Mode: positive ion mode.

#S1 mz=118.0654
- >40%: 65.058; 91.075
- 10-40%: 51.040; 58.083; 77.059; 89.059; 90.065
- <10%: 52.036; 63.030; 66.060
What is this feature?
Composition C8H8N+; not identified further. A better scan would help confirm this. Some main peaks are unassigned, so the spectrum may be mixed. Eluted at 1.6 min.

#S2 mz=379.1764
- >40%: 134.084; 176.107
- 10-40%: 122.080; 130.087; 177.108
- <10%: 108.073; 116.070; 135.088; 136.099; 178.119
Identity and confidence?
By mass alone: 130.087 C6H12NO2+, 122.080 C4H12NO3+, 116.070 C5H10NO2+. Eluted at 1.6 min.

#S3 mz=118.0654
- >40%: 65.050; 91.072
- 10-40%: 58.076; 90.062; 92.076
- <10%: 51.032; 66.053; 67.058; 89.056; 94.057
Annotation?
Composition C8H8N+; not identified further. A better scan would help confirm this. Some main peaks are unassigned, so the spectrum may be mixed. Eluted at 1.6 min.

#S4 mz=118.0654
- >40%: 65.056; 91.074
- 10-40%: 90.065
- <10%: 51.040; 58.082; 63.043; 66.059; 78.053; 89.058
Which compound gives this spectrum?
Composition C8H8N+; not identified further. A better scan would help confirm this. Some main peaks are unassigned, so the spectrum may be mixed. Eluted at 1.5 min.

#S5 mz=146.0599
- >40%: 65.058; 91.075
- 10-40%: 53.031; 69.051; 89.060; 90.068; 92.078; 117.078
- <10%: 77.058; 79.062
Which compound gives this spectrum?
Unknown. Eluted at 1.6 min.

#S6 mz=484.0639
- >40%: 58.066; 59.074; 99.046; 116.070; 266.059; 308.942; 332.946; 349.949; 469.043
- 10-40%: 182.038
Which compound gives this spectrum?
By mass alone: 116.070 C5H10NO2+, 58.066 C3H8N+. Eluted at 1.7 min.

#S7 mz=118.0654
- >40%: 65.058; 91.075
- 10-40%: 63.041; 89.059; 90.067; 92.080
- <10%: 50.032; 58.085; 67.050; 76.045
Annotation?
Composition C8H8N+; not identified further. A better scan would help confirm this. Some main peaks are unassigned, so the spectrum may be mixed. Eluted at 1.5 min.

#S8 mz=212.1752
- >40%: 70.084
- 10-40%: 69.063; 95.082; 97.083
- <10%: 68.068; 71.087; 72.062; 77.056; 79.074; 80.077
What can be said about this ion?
Tentative composition C11H22N3O+. A better scan would help confirm this. Some main peaks are unassigned, so the spectrum may be mixed. Eluted at 1.4 min.

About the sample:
Species named by the depositors: Marine sponges, algae and tunicates
Study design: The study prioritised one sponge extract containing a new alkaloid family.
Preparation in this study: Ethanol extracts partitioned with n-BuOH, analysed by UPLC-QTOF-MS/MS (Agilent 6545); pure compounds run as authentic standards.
Material: marine sponge n-BuOH extract
Extract: n-BuOH partition of EtOH extract
Method: UPLC-QTOF MS/MS, Agilent 6545
Title: Marine Specimens Lab
